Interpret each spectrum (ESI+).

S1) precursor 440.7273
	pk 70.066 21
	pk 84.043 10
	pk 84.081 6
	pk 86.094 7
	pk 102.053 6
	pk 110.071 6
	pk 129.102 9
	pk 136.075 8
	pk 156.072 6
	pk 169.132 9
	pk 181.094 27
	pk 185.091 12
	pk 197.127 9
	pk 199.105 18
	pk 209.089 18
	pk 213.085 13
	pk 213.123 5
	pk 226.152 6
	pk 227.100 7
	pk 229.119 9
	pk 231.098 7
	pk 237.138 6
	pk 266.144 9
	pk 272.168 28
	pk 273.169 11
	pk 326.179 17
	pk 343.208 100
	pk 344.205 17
Small ions: 110.071 C5H8N3+, 84.081 C5H10N+, 70.066 C4H8N+. Commonly read as 70.066 (proline immonium), though other structures fit. RT 3.1 min.

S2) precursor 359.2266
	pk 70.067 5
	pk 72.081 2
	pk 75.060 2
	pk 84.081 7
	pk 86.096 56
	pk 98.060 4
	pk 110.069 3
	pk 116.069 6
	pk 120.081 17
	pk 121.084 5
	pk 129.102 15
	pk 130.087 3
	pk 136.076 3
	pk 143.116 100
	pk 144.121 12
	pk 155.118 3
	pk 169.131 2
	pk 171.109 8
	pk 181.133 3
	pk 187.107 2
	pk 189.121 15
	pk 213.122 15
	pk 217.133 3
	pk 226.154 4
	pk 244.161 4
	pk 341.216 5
Small ions: 120.081 C8H10N+, 116.069 C5H10NO2+, 86.096 C5H12N+, 84.081 C5H10N+. Commonly read as 120.081 (phenylalanine immonium), 86.096 (leucine or isoleucine immonium), though other structures fit. RT 3.3 min.

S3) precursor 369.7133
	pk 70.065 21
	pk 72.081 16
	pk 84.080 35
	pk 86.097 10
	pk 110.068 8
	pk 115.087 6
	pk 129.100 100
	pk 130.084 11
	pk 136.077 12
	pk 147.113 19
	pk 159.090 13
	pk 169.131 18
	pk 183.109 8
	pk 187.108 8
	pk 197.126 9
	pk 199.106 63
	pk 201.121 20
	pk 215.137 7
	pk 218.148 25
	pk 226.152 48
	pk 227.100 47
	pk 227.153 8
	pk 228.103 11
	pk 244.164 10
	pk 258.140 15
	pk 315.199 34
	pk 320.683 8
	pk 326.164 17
Small ions: 147.113 C6H15N2O2+, 115.087 C5H11N2O+, 86.097 C5H12N+, 84.080 C5H10N+, 72.081 C4H10N+, 70.065 C4H8N+. Commonly read as 84.080 (lysine or pipecolate immonium), 70.065 (proline immonium), though other structures fit. RT 3.2 min.

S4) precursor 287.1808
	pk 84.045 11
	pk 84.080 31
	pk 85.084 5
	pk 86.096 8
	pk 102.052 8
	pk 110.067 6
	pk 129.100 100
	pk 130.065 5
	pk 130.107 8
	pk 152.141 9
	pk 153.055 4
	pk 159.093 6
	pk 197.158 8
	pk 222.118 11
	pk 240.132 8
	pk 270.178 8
Small ions: 86.096 C5H12N+, 84.080 C5H10N+, 84.045 C4H6NO+. Commonly read as 84.080 (lysine or pipecolate immonium), though other structures fit. RT 3.2 min.

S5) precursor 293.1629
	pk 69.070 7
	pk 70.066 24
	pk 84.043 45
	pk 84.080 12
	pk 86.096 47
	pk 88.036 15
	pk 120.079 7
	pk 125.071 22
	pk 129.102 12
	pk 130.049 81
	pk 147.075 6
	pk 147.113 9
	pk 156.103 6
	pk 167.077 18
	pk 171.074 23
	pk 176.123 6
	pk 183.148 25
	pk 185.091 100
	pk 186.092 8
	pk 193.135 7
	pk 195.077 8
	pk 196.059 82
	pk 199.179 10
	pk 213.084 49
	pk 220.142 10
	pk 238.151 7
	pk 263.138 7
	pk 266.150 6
Small ions: 147.075 C5H11N2O3+, 130.049 C5H8NO3+, 86.096 C5H12N+, 84.080 C5H10N+, 69.070 C5H9+. Commonly read as 86.096 (leucine or isoleucine immonium), though other structures fit. RT 3.2 min.

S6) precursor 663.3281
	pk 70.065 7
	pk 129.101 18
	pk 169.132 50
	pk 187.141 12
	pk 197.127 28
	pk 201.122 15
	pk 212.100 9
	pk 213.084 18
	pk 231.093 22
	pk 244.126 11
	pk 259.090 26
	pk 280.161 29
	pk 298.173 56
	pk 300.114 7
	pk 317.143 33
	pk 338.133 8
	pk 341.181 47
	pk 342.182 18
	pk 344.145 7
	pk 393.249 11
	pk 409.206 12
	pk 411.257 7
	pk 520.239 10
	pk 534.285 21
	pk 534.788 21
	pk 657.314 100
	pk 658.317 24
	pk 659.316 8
Mass differences fit C5H7NO3 to 534.285. Small ions: 70.065 C4H8N+. RT 3.4 min.

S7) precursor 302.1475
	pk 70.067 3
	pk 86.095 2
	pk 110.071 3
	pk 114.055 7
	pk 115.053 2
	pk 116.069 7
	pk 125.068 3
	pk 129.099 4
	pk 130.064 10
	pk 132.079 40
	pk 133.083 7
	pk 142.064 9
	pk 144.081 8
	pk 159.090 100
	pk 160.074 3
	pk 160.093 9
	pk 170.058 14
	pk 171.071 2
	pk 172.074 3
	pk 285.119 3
[M+H]+ of C16H19N3O3; probably trp-pro, NC(Cc1c[nH]c2ccccc12)C(=O)N1CCCC1C(=O)O or a near isomer. Likely class: Carboxylic acids and derivatives. Estimated probability 0.84. RT 3.3 min.
Peaks:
114.055 C5H8NO2+
116.069 C5H10NO2+
130.064 C9H8N+
142.064 C10H8N+
144.081 C10H10N+
159.090 C10H11N2+
Possible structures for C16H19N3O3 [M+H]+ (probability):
trp-pro, NC(Cc1c[nH]c2ccccc12)C(=O)N1CCCC1C(=O)O (0.84)
something else (0.16)

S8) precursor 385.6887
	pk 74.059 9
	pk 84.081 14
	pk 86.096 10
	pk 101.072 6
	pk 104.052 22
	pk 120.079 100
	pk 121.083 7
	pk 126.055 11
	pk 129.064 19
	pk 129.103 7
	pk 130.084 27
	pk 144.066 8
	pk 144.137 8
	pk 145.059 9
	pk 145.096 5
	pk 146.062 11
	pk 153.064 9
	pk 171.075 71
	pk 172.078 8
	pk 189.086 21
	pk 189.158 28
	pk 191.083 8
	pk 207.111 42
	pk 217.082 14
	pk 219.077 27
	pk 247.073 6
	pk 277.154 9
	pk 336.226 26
Small ions: 144.066 C6H10NO3+, 129.103 C6H13N2O+, 101.072 C4H9N2O+, 86.096 C5H12N+, 84.081 C5H10N+, 74.059 C3H8NO+. RT 3.1 min.

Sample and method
Source given for the study: food metagenome
Acquired on: maXis
This injection: method: C18 RP-UHPLC, positive ESI, maXis Impact; extract: ethanol-water (19:1); material: ground meat; strain: conventional ground beef
Title: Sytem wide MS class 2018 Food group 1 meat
